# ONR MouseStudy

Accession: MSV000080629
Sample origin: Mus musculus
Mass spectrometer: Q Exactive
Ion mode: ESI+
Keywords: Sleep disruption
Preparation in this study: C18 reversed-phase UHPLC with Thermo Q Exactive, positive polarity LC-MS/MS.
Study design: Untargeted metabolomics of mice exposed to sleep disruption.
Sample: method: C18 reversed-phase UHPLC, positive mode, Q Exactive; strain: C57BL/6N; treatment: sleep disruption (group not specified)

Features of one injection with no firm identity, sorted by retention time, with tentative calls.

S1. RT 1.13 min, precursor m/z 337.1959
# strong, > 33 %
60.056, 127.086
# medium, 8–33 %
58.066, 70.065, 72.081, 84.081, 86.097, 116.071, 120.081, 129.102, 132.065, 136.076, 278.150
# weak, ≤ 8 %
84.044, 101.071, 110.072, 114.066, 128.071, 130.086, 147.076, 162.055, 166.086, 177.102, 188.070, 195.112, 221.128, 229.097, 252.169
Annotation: Formula candidates: C14H29N2O7+, score 0.15. Low-mass fragments fit 132.065 C5H10NO3+, 120.081 C8H10N+, 116.071 C5H10NO2+, 86.097 C5H12N+, 84.081 C5H10N+, 72.081 C4H10N+, 70.065 C4H8N+, 58.066 C3H8N+.

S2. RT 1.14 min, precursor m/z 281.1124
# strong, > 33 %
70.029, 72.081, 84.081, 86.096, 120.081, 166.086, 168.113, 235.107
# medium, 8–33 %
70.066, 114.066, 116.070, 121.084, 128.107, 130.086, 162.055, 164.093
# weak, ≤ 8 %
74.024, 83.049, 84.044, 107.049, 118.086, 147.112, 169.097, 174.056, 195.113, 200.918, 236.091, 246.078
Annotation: [M+H]+ of C13H16N2O5; probably Asp-Phe, NC(CC(=O)O)C(=O)NC(Cc1ccccc1)C(=O)O or a near isomer. Class: Carboxylic acids and derivatives. Confidence 0.71.
Candidates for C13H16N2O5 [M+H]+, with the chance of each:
Asp-Phe, NC(CC(=O)O)C(=O)NC(Cc1ccccc1)C(=O)O, p=0.46
beta-aspartyl-phenylalanine, NC(CC(=O)NC(Cc1ccccc1)C(=O)O)C(=O)O, p=0.08
something else, p=0.46

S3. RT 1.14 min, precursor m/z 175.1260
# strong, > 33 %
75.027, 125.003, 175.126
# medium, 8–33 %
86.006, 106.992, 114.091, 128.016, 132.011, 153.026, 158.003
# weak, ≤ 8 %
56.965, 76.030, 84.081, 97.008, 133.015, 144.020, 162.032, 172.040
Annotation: Tentative composition C8H19N2S+. A better scan would help confirm this.

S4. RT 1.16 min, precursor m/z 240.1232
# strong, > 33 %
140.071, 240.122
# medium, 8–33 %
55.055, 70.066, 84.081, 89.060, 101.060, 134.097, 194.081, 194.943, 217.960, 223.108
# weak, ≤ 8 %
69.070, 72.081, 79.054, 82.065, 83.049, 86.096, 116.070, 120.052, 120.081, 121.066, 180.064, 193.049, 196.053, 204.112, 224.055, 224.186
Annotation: Tentative composition C12H18NO4+. Confidence 0.53.

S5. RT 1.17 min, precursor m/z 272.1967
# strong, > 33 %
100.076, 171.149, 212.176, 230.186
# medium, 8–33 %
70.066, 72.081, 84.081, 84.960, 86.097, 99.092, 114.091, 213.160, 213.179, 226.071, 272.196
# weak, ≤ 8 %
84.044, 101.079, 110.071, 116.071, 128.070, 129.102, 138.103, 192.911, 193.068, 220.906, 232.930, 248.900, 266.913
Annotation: [M+H]+ of C13H25N3O3; best candidate, uncertain: N-[4-[3-acetamidopropyl(acetyl)amino]butyl]acetamide, CC(=O)NCCCCN(CCCNC(C)=O)C(C)=O. Class: Carboxylic acids and derivatives. Confidence 0.55.
Candidates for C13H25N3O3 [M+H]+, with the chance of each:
N-[4-[3-acetamidopropyl(acetyl)amino]butyl]acetamide, CC(=O)NCCCCN(CCCNC(C)=O)C(C)=O, p=0.55
something else, p=0.45

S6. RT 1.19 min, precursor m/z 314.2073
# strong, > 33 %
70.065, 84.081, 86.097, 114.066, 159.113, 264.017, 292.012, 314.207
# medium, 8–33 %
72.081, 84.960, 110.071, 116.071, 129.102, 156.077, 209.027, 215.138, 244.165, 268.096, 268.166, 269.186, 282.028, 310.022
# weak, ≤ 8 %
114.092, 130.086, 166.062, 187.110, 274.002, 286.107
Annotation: Ion C15H28N3O4+, likely [M+H]+ of C15H27N3O4; structure open. Confidence 0.74.

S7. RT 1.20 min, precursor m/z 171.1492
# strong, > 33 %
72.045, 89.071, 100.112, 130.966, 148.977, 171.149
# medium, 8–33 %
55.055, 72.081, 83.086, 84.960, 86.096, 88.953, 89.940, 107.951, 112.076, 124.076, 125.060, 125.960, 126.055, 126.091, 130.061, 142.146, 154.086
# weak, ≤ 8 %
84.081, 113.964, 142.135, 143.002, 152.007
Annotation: Ion C9H19N2O+, likely [M+H]+ of C9H18N2O; structure open.

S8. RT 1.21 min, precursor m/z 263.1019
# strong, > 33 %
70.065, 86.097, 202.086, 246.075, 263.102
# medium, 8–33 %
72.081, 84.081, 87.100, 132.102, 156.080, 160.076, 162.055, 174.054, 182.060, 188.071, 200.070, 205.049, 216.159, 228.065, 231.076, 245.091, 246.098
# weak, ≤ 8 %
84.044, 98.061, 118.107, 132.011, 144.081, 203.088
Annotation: Ion C13H15N2O4+, likely [M+H]+ of C13H14N2O4; structure open. Confidence 0.92.
